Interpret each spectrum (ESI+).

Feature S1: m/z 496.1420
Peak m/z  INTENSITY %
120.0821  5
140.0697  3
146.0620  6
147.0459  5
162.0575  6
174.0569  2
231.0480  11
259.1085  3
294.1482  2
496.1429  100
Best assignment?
No confident formula. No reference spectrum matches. RT = 1.4 min

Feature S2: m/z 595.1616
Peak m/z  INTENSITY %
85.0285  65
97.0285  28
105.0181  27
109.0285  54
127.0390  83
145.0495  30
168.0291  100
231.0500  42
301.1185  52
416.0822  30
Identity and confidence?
By mass alone: 105.0181 C3H5O4+, 85.0285 C4H5O2+. Formula candidates: C22H31N2O17+, score 0.20. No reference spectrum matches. RT = 1.5 min

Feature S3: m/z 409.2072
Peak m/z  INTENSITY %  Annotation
85.0292  2  C4H5O2+
86.0971  2  C5H12N+
136.0759  21  C8H10NO+
213.1236  11  C10H17N2O3+
235.0606  5
235.1447  11
322.1735  7  C14H25N3NaO4+ loss of C3H5NO2
379.1950  23  C16H28N4NaO5+ loss of CH2O
380.2050  4  C16H29N4NaO5+•
409.2054  100  precursor
What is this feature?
Tentative composition C17H30N4NaO6+. This scan alone may not settle the call. RT = 1.6 min

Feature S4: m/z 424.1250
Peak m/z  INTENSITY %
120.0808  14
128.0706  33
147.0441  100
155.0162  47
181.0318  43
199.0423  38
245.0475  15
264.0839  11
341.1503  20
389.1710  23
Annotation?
By mass alone: 120.0808 C8H10N+. No confident formula. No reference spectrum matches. RT = 1.9 min

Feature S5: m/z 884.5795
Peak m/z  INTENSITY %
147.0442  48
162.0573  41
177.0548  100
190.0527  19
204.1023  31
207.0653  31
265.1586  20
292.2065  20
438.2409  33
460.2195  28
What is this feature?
No confident formula. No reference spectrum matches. RT = 2.5 min

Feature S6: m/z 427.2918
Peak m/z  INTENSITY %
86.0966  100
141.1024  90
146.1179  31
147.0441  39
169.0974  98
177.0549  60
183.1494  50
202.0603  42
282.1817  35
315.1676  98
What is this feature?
By mass alone: 146.1179 C7H16NO2+, 86.0966 C5H12N+. Often a marker: 86.0966 (leucine or isoleucine immonium); isomers are possible. Formula candidates: C21H39N4O5+, score 0.10. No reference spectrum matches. RT = 2.9 min

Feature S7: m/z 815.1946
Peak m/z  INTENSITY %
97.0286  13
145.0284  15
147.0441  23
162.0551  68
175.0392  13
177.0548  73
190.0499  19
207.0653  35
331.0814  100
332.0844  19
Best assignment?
No confident formula. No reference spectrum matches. RT = 3.1 min

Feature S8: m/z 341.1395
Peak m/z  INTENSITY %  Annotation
137.0599  100  C8H9O2+
175.0753  24  C11H11O2+
187.0755  32  C12H11O2+
251.1067  17  C17H15O2+ loss of C3H6O3
270.0886  27  C16H14O4+•
271.0956  31  C16H15O4+ loss of C4H6O
279.1013  17  C18H15O3+ loss of C2H6O2
291.1011  40  C19H15O3+ loss of CH6O2
292.1063  16
323.1273  24  C20H19O4+ loss of H2O
Annotation?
Tentatively pinoresinol, COc1cc(C2OCC3C(c4ccc(O)c(OC)c4)OCC23)ccc1O or a related isomer (C20H22O6, [M+H-H2O]+). RT = 3.3 min.
Chance of each structure for C20H22O6 [M+H-H2O]+: pinoresinol, COc1cc(C2OCC3C(c4ccc(O)c(OC)c4)OCC23)ccc1O 0.46; COc1cc(C2c3cc(O)c(OC)cc3CC3C(O)OCC23)ccc1O 0.08; COc1cc(C2c3cc(O)c(OC)cc3C(O)C3COCC23)ccc1O 0.07; not listed 0.39

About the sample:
Organism or sample type: Zea mays
MS platform: Q-Exactive
Preparation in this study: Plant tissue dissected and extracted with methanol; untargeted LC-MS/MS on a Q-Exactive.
Treatment: untreated control
Extract: methanol
Material: corn plant tissue
Project: Corn-Bacillus Interaction V
Tags: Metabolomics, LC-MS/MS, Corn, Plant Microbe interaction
